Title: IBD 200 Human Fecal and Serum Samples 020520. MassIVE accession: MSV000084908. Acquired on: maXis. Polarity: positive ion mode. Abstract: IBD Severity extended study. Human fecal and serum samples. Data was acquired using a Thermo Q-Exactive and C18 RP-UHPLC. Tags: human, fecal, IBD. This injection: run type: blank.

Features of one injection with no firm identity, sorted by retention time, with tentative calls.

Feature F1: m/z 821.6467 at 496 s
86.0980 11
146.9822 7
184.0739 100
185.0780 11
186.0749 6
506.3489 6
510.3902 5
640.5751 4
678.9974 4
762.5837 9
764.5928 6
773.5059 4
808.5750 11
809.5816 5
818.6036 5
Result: Ion C48H90N2O6P+, likely [M+H]+ of C48H89N2O6P; structure open.
Peak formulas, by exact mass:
- 764.5928 = C45H83NO6P+ (C3H7N lost)
- 762.5837 = C45H81NO6P+ (C3H9N lost)
- 510.3902 = C26H57NO6P+
- 146.9822 = C4H4O4P+
- 86.0980 = C5H12N+

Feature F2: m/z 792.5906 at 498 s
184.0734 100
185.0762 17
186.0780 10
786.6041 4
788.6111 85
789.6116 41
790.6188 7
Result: Ion C46H83NO7P+, likely [M+H]+ of C46H82NO7P; structure open. Much of the strong signal is not assigned to this ion.

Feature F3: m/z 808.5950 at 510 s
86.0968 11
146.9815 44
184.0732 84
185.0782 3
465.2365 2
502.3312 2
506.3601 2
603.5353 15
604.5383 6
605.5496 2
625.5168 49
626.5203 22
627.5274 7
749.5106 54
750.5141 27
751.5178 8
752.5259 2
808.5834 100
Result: Ion formula probably C46H83NO8P+. This ion alone may not settle the call.
Peak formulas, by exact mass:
- 808.5834 = C46H83NO8P+ precursor
- 750.5141 = C42H73NO8P+ (C4H10 lost)
- 749.5106 = C43H74O8P+ (C3H9N lost)
- 603.5353 = C39H71O4+
- 86.0968 = C5H12N+

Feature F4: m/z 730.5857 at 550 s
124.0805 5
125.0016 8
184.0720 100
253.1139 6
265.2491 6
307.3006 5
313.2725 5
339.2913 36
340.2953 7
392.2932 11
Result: Ion formula probably C41H81NO7P+.
Peak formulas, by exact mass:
- 339.2913 = C21H39O3+
- 313.2725 = C19H37O3+
- 307.3006 = C21H39O+

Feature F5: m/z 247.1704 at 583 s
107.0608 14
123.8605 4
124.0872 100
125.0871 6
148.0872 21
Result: Ion formula probably C12H19N6+.
Peak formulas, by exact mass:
- 148.0872 = C8H10N3+ (C4H9N3 lost)
- 124.0872 = C6H10N3+ (C6H9N3 lost)
- 107.0608 = C6H7N2+ (C6H12N4 lost)

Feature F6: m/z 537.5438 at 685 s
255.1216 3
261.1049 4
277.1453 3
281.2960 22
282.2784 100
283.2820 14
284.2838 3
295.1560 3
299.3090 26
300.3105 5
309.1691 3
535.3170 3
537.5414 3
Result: Tentatively N-[2-(hexadecanoylamino)ethyl]hexadecanamide, CCCCCCCCCCCCCCCC(=O)NCCNC(=O)CCCCCCCCCCCCCCC or a related isomer (C34H68N2O2, [M+H]+).
Ranked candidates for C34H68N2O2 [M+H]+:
- 0.63 N-[2-(hexadecanoylamino)ethyl]hexadecanamide, CCCCCCCCCCCCCCCC(=O)NCCNC(=O)CCCCCCCCCCCCCCC
- 0.37 not listed
Peak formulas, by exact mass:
- 299.3090 = C18H39N2O+
- 282.2784 = C18H36NO+
- 281.2960 = C18H37N2+

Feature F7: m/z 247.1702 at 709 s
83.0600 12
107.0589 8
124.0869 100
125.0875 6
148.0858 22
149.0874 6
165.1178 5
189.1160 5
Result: Ion formula probably C12H19N6+.
Peak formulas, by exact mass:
- 148.0858 = C8H10N3+ (C4H9N3 lost)
- 124.0869 = C6H10N3+ (C6H9N3 lost)
- 107.0589 = C6H7N2+ (C6H12N4 lost)
- 83.0600 = C4H7N2+ (C8H12N4 lost)

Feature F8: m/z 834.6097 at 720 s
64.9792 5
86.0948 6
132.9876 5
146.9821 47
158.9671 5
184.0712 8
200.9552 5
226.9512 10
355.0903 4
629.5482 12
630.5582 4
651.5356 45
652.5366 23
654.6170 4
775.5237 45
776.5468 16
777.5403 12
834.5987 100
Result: Ion formula probably C46H86NNaO8P+.
Peak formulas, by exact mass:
- 834.5987 = C46H86NNaO8P+ precursor
- 777.5403 = C43H79NaO8P+ (C3H7N lost)
- 776.5468 = C43H80NNaO7P+ (C3H6O lost)
- 775.5237 = C43H77NaO8P+ (C3H9N lost)
- 200.9552 = C4H3NaO6P+
- 146.9821 = C2H5NaO4P+
- 86.0948 = C5H12N+

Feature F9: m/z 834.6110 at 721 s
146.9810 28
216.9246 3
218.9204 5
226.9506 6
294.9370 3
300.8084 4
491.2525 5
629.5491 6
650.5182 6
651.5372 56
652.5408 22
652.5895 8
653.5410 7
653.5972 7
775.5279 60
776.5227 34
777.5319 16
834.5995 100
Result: Ion formula probably C46H86NNaO8P+. Likely class: Glycerophospholipids.
Peak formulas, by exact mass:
- 834.5995 = C46H86NNaO8P+ precursor
- 776.5227 = C42H76NNaO8P+ (C4H10 lost)
- 775.5279 = C43H77NaO8P+ (C3H9N lost)
- 491.2525 = C25H41NaO6P+
- 146.9810 = C2H5NaO4P+

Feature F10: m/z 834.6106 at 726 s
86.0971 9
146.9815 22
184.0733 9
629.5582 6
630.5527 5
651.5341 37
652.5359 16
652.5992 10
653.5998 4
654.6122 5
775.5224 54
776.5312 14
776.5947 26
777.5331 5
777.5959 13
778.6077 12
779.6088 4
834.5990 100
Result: Ion formula probably C48H85NO8P+. A better scan would help confirm this.
Peak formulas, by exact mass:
- 778.6077 = C46H85NO6P+ (C2O2 lost)
- 775.5224 = C45H76O8P+ (C3H9N lost)
- 86.0971 = C5H12N+

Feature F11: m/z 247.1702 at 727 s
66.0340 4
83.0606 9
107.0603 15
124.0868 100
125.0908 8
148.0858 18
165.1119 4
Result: Ion formula probably C12H19N6+.
Peak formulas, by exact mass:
- 165.1119 = C8H13N4+ (C4H6N2 lost)
- 148.0858 = C8H10N3+ (C4H9N3 lost)
- 124.0868 = C6H10N3+ (C6H9N3 lost)
- 107.0603 = C6H7N2+ (C6H12N4 lost)
- 83.0606 = C4H7N2+ (C8H12N4 lost)

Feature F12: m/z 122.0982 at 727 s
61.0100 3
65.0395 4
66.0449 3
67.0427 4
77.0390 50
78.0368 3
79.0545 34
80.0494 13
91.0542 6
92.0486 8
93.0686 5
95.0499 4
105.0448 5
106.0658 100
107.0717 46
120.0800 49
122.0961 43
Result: Ion C8H12N+, likely [M+H]+ of C8H11N; structure open.
Ranked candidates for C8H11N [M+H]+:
- 0.25 2,4,6-Trimethylpyridine, Cc1cc(C)nc(C)c1
- 0.07 2,4-Dimethylaniline, Cc1ccc(N)c(C)c1
- 0.04 N,N-Dimethylaniline, CN(C)c1ccccc1
- 0.64 not listed
Peak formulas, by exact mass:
- 122.0961 = C8H12N+ precursor
- 106.0658 = C7H8N+ (CH4 lost)
- 93.0686 = C7H9+ (CH3N lost)
- 92.0486 = C6H6N+ (C2H6 lost)
- 91.0542 = C7H7+ (CH5N lost)
- 80.0494 = C5H6N+ (C3H6 lost)
- 79.0545 = C6H7+ (C2H5N lost)
- 77.0390 = C6H5+ (C2H7N lost)

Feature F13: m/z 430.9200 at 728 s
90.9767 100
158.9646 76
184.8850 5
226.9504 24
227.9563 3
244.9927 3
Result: Reads as salt cluster ion (C6H6O12Na7+).

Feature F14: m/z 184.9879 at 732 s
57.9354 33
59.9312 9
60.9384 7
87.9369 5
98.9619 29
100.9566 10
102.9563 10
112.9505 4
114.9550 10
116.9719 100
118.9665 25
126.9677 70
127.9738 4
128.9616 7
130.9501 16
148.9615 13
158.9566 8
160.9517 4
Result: Likely inorganic or metal-containing ion.

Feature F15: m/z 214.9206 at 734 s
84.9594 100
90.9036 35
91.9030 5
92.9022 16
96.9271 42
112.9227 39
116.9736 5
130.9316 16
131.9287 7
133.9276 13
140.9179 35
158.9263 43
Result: Likely inorganic or metal-containing ion.
